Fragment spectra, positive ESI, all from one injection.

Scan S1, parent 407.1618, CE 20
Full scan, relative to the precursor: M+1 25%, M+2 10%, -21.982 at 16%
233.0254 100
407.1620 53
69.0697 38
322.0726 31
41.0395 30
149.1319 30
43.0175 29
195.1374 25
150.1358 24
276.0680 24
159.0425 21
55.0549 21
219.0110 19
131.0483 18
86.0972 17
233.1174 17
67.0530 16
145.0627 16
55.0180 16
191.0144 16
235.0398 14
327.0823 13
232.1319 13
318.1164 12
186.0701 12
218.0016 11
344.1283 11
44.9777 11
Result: Low-mass fragments fit 149.1319 C11H17+, 69.0697 C5H9+, 55.0180 C3H3O+, 43.0175 C2H3O+. RT = 496 s

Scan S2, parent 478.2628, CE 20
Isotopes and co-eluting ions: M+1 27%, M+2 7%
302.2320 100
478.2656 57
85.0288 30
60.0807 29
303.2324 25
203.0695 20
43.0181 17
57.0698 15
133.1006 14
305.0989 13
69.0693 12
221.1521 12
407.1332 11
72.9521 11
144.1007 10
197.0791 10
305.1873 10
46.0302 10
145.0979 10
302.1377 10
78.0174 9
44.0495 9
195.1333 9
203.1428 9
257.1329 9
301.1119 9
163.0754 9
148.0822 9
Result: Mass differences fit C6H8O6 to 302.2320. Low-mass fragments fit 133.1006 C10H13+, 69.0693 C5H9+, 60.0807 C3H10N+, 57.0698 C4H9+, 44.0495 C2H6N+, 43.0181 C2H3O+. RT = 496 s

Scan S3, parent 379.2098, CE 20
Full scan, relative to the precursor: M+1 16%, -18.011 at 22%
379.2094 100 C21H31O6+ precursor
331.1894 55 C20H27O4+ (loss of CH4O2)
267.1744 42
205.0860 38 C12H13O3+
121.0643 24 C8H9O+
285.1853 23
349.1968 23
175.0744 22 C11H11O2+
239.1425 17
43.0177 17 C2H3O+
332.1939 16
123.0810 15
129.0677 14
128.0623 13 C10H8+•
161.0956 13 C11H13O+
211.1088 13
117.0698 12 C9H9+
141.0704 12
67.0536 12 C5H7+
57.0345 12
131.0868 11
343.1917 11
123.1173 11 C9H15+
147.1158 11 C11H15+
209.1325 10
169.0997 10 C13H13+
83.0468 10
169.1224 9 C10H17O2+
Result: Tentative composition C21H31O6+. RT = 498 s.
Candidates for C21H30O6 [M+H]+, with the chance of each: 24% 6-beta-Hydroxycortisol, CC12CCC(=O)C=C1C(O)CC1C2C(O)CC2(C)C1CCC2(O)C(=O)CO | 10% CC12CCC(=O)C=C1CCC1C2C(O)CC23COC(O)(CO)C2(O)CCC13 | 7% 18-hydroxycortisol, CC12CCC(=O)C=C1CCC1C2C(O)CC2(CO)C1CCC2(O)C(=O)CO | 6% CC12CCC(=O)C=C1CCC1C2C(O)CC2(C)C(O)(C(=O)CO)CCC12O | 5% CC12CCC(=O)C=C1CCC1C2C(O)CC2(C)C1CCC2(O)C(=O)C(O)O | 48% none of these

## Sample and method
Organism or sample type: Homo sapiens
Mass spectrometer: Bruker TIMS tof MS
Material: urine
Extract: FASP residue (concentrate)
This injection: chromatography: Reversed phase; Bruker Intensity Solo 1.8 C18-2 (2.1 × 100 mm 1.8 μm 90 Å)
Project: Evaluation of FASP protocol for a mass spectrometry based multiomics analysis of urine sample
